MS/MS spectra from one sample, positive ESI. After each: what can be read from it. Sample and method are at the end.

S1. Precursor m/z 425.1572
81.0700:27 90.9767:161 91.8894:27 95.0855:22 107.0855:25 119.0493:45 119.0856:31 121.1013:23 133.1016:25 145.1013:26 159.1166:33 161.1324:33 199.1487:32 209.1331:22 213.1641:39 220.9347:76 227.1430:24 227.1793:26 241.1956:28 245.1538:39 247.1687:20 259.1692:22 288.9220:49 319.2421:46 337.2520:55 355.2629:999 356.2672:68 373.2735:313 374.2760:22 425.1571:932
Tentative composition C22H26NaO7+. This scan alone may not settle the call. Some main peaks are unassigned, so the spectrum may be mixed. RT 4.4 min.

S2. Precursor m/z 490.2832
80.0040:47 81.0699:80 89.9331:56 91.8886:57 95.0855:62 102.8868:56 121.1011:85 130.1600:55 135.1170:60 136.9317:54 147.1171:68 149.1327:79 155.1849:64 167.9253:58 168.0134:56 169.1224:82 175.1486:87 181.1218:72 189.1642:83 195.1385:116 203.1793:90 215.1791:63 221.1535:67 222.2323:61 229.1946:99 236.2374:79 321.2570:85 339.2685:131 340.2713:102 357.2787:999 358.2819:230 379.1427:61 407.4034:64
Ion formula C24H44NO7S+; adduct and structure open. RT 4.4 min.

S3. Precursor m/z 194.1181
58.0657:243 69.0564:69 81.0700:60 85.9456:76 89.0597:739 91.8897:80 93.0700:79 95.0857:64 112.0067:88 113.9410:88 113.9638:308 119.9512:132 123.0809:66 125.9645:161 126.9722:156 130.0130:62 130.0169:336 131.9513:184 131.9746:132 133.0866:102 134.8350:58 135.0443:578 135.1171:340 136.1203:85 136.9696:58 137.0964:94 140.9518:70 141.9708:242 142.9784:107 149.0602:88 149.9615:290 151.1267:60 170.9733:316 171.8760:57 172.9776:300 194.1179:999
Tentative composition C11H16NO2+. Possibly formed in the source. RT 4.4 min.

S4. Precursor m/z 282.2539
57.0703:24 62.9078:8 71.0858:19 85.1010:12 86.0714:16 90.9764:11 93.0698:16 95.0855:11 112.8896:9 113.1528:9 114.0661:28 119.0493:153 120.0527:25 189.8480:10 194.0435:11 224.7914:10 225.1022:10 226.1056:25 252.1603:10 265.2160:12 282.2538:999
Low-mass fragments fit 114.0661 C4H8N3O+, 95.0855 C7H11+, 93.0698 C7H9+, 86.0714 C3H8N3+, 85.1010 C6H13+, 71.0858 C5H11+, 57.0703 C4H9+. Tentative formulas, best first: C16H32N3O+ 0.29. RT 4.4 min.

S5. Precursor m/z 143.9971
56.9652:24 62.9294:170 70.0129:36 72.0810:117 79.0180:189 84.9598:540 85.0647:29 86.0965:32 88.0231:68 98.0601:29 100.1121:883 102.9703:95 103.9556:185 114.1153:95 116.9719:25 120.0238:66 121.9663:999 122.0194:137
Low-mass fragments fit 79.0180 C5H3O+. RT 4.4 min.

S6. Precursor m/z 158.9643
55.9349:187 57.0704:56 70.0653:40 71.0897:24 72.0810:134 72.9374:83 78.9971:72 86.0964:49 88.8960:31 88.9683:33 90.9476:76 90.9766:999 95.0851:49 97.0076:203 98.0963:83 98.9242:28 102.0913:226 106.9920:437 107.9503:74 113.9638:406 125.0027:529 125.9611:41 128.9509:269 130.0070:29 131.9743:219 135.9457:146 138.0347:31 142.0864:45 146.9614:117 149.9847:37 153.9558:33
Reads as inorganic or metal-containing ion. This scan alone may not settle the call. Estimated probability 0.78. RT 4.4 min.

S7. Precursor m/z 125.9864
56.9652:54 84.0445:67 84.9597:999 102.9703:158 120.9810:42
Reads as calcium adduct ion (CaC3H4NO2+). Estimated probability 0.65. RT 4.5 min.

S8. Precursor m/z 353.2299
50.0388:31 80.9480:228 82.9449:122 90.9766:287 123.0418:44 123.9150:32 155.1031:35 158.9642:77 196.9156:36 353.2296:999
Tentative composition C18H34NaO5+. This scan alone may not settle the call. RT 4.5 min.

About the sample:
Organism: Homo sapiens
MS platform: Q Exactive
Run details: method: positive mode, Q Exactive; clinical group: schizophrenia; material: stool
Title: Schizophrenia and aging study
Tags: Metabolomics, Stool, LC/MS
